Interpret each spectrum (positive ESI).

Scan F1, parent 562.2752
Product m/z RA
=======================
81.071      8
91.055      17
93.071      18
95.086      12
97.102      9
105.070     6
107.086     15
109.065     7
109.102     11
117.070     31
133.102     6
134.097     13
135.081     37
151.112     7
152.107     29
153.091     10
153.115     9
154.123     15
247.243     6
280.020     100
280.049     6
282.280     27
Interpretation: Low-mass fragments fit 151.112 C10H15O+, 134.097 C9H12N+, 133.102 C10H13+, 117.070 C9H9+, 109.102 C8H13+, 109.065 C7H9O+, 107.086 C8H11+, 105.070 C8H9+, 97.102 C7H13+, 95.086 C7H11+, 93.071 C7H9+, 91.055 C7H7+, 81.071 C6H9+. Possible markers: 91.055 (benzyl or tropylium). Retention time: 10.3 min.

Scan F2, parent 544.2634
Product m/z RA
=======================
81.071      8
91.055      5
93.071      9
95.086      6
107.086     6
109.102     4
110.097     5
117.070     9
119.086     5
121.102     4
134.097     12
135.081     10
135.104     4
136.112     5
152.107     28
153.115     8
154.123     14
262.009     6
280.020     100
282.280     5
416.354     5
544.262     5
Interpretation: Candidate ion formulas, none certain: C32H38N3O3S+, score 0.24. Low-mass fragments fit 154.123 C9H16NO+, 135.081 C9H11O+, 134.097 C9H12N+, 119.086 C9H11+, 117.070 C9H9+, 107.086 C8H11+, 95.086 C7H11+, 93.071 C7H9+, 81.071 C6H9+. Retention time: 10.2 min.

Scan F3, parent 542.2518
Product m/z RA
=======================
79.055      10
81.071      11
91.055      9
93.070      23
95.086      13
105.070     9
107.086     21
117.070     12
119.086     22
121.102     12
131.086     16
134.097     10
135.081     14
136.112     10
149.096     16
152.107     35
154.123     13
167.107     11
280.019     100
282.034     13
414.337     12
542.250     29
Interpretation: Low-mass fragments fit 136.112 C9H14N+, 134.097 C9H12N+, 131.086 C10H11+, 121.102 C9H13+, 119.086 C9H11+, 117.070 C9H9+, 107.086 C8H11+, 105.070 C8H9+, 95.086 C7H11+, 93.070 C7H9+, 91.055 C7H7+, 81.071 C6H9+, 79.055 C6H7+. Retention time: 10.4 min.

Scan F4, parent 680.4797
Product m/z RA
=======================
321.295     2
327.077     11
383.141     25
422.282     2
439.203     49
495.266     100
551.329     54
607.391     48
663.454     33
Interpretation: [M+NH4]+ of C42H63O4P, probably Tris(2,4-di-tert-butylphenyl)phosphate, CC(C)(C)c1ccc(OP(=O)(Oc2ccc(C(C)(C)C)cc2C(C)(C)C)Oc2ccc(C(C)(C)C)cc2C(C)(C)C)c(C(C)(C)C)c1. Class: Organic phosphoric acids and derivatives. Confidence 0.84. Retention time: 10.4 min.
Fragment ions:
- 383.141: C22H24O4P+
- 495.266: C30H40O4P+
- 551.329: C34H48O4P+
- 607.391: C38H56O4P+ (C4H11N lost)
- 663.454: C42H64O4P+ (NH3 lost)
Possible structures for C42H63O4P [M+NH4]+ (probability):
- Tris(2,4-di-tert-butylphenyl)phosphate, CC(C)(C)c1ccc(OP(=O)(Oc2ccc(C(C)(C)C)cc2C(C)(C)C)Oc2ccc(C(C)(C)C)cc2C(C)(C)C)c(C(C)(C)C)c1 0.84
- none of these 0.16

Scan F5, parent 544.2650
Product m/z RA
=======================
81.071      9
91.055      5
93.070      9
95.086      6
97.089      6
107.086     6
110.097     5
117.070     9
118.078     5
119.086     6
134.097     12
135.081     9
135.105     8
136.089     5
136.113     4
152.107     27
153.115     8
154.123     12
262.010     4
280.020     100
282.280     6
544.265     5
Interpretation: Low-mass fragments fit 154.123 C9H16NO+, 134.097 C9H12N+, 119.086 C9H11+, 117.070 C9H9+, 110.097 C7H12N+, 107.086 C8H11+, 95.086 C7H11+, 93.070 C7H9+, 91.055 C7H7+, 81.071 C6H9+. Retention time: 10.5 min.

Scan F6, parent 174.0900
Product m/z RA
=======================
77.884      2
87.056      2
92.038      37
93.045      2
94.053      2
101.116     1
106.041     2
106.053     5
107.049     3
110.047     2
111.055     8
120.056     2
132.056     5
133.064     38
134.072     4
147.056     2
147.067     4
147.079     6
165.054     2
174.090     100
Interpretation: Precursor loses HCN to 147.079. Low-mass fragments fit 147.067 C7H7N4+, 134.072 C7H8N3+, 132.056 C7H6N3+. Retention time: 10.4 min.

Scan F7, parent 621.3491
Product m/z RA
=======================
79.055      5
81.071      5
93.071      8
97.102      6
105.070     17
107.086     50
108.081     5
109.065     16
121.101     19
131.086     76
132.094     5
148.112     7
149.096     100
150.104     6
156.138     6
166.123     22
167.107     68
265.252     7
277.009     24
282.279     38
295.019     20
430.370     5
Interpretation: Low-mass fragments fit 148.112 C10H14N+, 131.086 C10H11+, 121.101 C9H13+, 109.065 C7H9O+, 108.081 C7H10N+, 107.086 C8H11+, 105.070 C8H9+, 97.102 C7H13+, 93.071 C7H9+, 81.071 C6H9+, 79.055 C6H7+. Retention time: 10.2 min.

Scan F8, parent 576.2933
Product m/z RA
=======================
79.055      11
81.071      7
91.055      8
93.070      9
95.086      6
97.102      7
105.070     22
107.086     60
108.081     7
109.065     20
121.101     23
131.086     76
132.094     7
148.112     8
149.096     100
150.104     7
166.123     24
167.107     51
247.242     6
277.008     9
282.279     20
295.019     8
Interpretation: Candidate ion formulas, none certain: C27H47NO10P+, score 0.63. If right, neutral C27H46NO10P, [M+H]+. Under C27H47NO10P+: fragment formulas: 282.279 C18H36NO+, 247.242 C18H31+, 167.107 C10H15O2+, 166.123 C10H16NO+, 149.096 C10H13O+, 148.112 C10H14N+, 131.086 C10H11+, 121.101 C9H13+, 109.065 C7H9O+, 108.081 C7H10N+, 107.086 C8H11+, 105.070 C8H9+, 97.102 C7H13+, 95.086 C7H11+, 93.070 C7H9+, 91.055 C7H7+, 81.071 C6H9+, 79.055 C6H7+. Retention time: 10.4 min.

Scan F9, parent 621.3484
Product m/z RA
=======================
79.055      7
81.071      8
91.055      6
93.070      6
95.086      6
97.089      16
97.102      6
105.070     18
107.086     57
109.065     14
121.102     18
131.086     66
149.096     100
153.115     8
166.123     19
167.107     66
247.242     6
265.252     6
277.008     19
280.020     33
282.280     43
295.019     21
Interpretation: Low-mass fragments fit 131.086 C10H11+, 121.102 C9H13+, 109.065 C7H9O+, 107.086 C8H11+, 105.070 C8H9+, 97.102 C7H13+, 95.086 C7H11+, 93.070 C7H9+, 91.055 C7H7+, 81.071 C6H9+, 79.055 C6H7+. Retention time: 10.4 min.

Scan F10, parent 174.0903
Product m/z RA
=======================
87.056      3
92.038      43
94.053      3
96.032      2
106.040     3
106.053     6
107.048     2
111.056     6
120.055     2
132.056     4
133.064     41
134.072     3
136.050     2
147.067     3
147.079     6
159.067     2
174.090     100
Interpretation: Precursor loses HCN to 147.079. Low-mass fragments fit 134.072 C7H8N3+, 132.056 C7H6N3+, 106.040 C5H4N3+. Retention time: 10.5 min.

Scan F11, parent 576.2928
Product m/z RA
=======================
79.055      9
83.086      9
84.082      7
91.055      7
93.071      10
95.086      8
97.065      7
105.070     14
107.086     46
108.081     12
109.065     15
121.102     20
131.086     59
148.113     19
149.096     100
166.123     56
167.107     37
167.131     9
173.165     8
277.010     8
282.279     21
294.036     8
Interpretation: Candidate ion formulas, none certain: C27H47NO10P+, score 0.30; C29H42N3O9+, score 0.16. Low-mass fragments fit 148.113 C10H14N+, 131.086 C10H11+, 121.102 C9H13+, 109.065 C7H9O+, 108.081 C7H10N+, 107.086 C8H11+, 105.070 C8H9+, 97.065 C6H9O+, 95.086 C7H11+, 93.071 C7H9+, 91.055 C7H7+, 84.082 C5H10N+, 83.086 C6H11+, 79.055 C6H7+. Retention time: 10.3 min.

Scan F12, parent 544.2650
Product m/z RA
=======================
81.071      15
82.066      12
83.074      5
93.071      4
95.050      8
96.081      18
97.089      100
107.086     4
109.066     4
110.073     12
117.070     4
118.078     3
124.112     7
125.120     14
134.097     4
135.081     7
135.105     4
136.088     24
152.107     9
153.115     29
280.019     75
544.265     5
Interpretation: Low-mass fragments fit 152.107 C9H14NO+, 124.112 C8H14N+, 96.081 C6H10N+, 95.050 C6H7O+, 82.066 C5H8N+, 81.071 C6H9+. Retention time: 10.4 min.

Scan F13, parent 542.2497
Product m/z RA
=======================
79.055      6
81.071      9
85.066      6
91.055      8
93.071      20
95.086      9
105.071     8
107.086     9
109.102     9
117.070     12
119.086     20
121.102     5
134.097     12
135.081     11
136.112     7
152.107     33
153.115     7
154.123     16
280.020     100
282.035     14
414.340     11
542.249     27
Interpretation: Low-mass fragments fit 136.112 C9H14N+, 135.081 C9H11O+, 134.097 C9H12N+, 121.102 C9H13+, 119.086 C9H11+, 117.070 C9H9+, 109.102 C8H13+, 107.086 C8H11+, 105.071 C8H9+, 95.086 C7H11+, 93.071 C7H9+, 91.055 C7H7+, 85.066 C5H9O+, 81.071 C6H9+, 79.055 C6H7+. Retention time: 10.3 min.

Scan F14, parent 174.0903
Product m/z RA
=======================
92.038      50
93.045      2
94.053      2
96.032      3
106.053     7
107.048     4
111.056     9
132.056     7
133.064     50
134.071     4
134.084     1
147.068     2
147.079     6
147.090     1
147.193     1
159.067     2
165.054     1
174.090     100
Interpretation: Precursor loses HCN to 147.079. Low-mass fragments fit 134.071 C7H8N3+, 132.056 C7H6N3+. Retention time: 10.6 min.

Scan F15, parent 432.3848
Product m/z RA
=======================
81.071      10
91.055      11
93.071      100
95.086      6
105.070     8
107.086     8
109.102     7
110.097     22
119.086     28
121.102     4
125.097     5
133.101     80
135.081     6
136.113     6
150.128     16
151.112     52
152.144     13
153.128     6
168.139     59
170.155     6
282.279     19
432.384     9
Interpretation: Ion formula probably C28H50NO2+. A better scan would help confirm this. Confidence 0.83. Retention time: 10.3 min.
Fragment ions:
- 81.071: C6H9+
- 91.055: C7H7+
- 93.071: C7H9+
- 95.086: C7H11+
- 105.070: C8H9+
- 107.086: C8H11+
- 109.102: C8H13+
- 110.097: C7H12N+
- 119.086: C9H11+
- 121.102: C9H13+
- 125.097: C8H13O+
- 133.101: C10H13+
- 135.081: C9H11O+
- 136.113: C9H14N+
- 150.128: C10H16N+
- 151.112: C10H15O+
- 152.144: C10H18N+
- 153.128: C10H17O+
- 168.139: C10H18NO+
- 170.155: C10H20NO+
- 432.384: C28H50NO2+ precursor

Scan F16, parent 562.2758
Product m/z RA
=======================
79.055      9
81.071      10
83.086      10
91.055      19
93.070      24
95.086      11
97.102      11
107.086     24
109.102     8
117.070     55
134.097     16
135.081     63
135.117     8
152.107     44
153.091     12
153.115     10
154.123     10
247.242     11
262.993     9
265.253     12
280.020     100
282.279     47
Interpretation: Low-mass fragments fit 135.117 C10H15+, 134.097 C9H12N+, 117.070 C9H9+, 109.102 C8H13+, 107.086 C8H11+, 97.102 C7H13+, 95.086 C7H11+, 93.070 C7H9+, 91.055 C7H7+, 83.086 C6H11+, 81.071 C6H9+, 79.055 C6H7+. Possible markers: 91.055 (benzyl or tropylium). Retention time: 10.2 min.

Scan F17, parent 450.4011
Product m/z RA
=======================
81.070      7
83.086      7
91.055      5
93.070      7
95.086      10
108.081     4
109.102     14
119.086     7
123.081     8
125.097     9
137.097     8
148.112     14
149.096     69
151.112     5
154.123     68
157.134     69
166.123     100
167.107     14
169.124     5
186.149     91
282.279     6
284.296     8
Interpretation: Low-mass fragments fit 148.112 C10H14N+, 137.097 C9H13O+, 125.097 C8H13O+, 119.086 C9H11+, 109.102 C8H13+, 95.086 C7H11+, 93.070 C7H9+, 83.086 C6H11+, 81.070 C6H9+. Retention time: 10.2 min.

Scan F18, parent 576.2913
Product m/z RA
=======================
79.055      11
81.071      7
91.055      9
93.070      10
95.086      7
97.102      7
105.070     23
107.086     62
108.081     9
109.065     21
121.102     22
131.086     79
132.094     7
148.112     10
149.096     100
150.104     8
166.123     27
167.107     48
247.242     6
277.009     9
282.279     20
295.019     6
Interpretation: Candidate ion formulas, none certain: C29H42N3O9+, score 0.18; C27H47NO10P+, score 0.10. Low-mass fragments fit 148.112 C10H14N+, 131.086 C10H11+, 121.102 C9H13+, 109.065 C7H9O+, 108.081 C7H10N+, 107.086 C8H11+, 105.070 C8H9+, 97.102 C7H13+, 95.086 C7H11+, 93.070 C7H9+, 91.055 C7H7+, 81.071 C6H9+, 79.055 C6H7+. Retention time: 10.2 min.

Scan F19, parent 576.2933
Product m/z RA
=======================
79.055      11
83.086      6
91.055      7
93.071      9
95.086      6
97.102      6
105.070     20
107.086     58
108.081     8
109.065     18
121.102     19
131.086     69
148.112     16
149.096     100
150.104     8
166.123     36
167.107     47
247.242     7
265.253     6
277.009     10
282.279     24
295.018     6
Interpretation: Candidate ion formulas, none certain: C27H47NO10P+, score 0.72. If right, neutral C27H46NO10P, [M+H]+. Under C27H47NO10P+: assigned ions: 282.279 C18H36NO+, 265.253 C18H33O+, 167.107 C10H15O2+, 166.123 C10H16NO+, 149.096 C10H13O+, 148.112 C10H14N+, 131.086 C10H11+, 121.102 C9H13+, 109.065 C7H9O+, 108.081 C7H10N+, 107.086 C8H11+, 105.070 C8H9+, 97.102 C7H13+, 95.086 C7H11+, 93.071 C7H9+, 91.055 C7H7+, 83.086 C6H11+, 79.055 C6H7+. Retention time: 10.2 min.

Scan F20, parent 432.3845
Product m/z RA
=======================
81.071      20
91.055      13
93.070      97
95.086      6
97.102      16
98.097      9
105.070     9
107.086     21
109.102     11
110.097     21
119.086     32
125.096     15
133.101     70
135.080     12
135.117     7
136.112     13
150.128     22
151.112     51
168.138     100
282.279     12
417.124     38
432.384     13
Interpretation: C28H50NO2+; most likely C28H49NO2 as [M+H]+. No structure assigned. Confidence 0.75. Retention time: 10.4 min.
Fragment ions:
- 81.071: C6H9+
- 91.055: C7H7+
- 93.070: C7H9+
- 95.086: C7H11+
- 97.102: C7H13+
- 98.097: C6H12N+
- 105.070: C8H9+
- 107.086: C8H11+
- 109.102: C8H13+
- 110.097: C7H12N+
- 119.086: C9H11+
- 125.096: C8H13O+
- 133.101: C10H13+
- 135.080: C9H11O+
- 135.117: C10H15+
- 136.112: C9H14N+
- 150.128: C10H16N+
- 151.112: C10H15O+
- 168.138: C10H18NO+
- 432.384: C28H50NO2+ precursor

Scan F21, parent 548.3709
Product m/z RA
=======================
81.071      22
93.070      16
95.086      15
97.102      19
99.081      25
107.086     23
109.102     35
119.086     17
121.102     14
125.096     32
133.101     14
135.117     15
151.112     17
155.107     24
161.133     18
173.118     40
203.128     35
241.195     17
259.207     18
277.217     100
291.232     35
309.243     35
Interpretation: Candidate ion formulas, none certain: C28H55NO7P+, score 0.57. If right, neutral C28H54NO7P, [M+H]+. Under C28H55NO7P+: assigned ions: 309.243 C19H33O3+, 291.232 C19H31O2+, 277.217 C18H29O2+, 259.207 C18H27O+, 203.128 C10H19O4+, 173.118 C9H17O3+, 161.133 C12H17+, 155.107 C9H15O2+, 151.112 C10H15O+, 135.117 C10H15+, 133.101 C10H13+, 125.096 C8H13O+, 121.102 C9H13+, 119.086 C9H11+, 109.102 C8H13+, 107.086 C8H11+, 99.081 C6H11O+, 97.102 C7H13+, 95.086 C7H11+, 93.070 C7H9+, 81.071 C6H9+. Retention time: 10.2 min.

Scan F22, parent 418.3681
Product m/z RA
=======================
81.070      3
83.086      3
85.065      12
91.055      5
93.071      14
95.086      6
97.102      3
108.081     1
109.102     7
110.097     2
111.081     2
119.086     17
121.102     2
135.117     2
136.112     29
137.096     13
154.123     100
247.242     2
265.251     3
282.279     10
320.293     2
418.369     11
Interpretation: Ion formula probably C27H48NO2+. Confidence 0.60. Retention time: 10.2 min.
Fragment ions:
- 85.065: C5H9O+
- 91.055: C7H7+
- 93.071: C7H9+
- 95.086: C7H11+
- 109.102: C8H13+
- 119.086: C9H11+
- 136.112: C9H14N+
- 137.096: C9H13O+
- 154.123: C9H16NO+
- 418.369: C27H48NO2+ precursor

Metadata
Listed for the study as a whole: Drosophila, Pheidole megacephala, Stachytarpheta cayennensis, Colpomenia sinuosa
Acquired on: Q Exactive
Extract: methanol (100%)
Latitude and longitude as deposited: 21.64 N, 158.07 W
Material: seawater dissolved organic matter
Method: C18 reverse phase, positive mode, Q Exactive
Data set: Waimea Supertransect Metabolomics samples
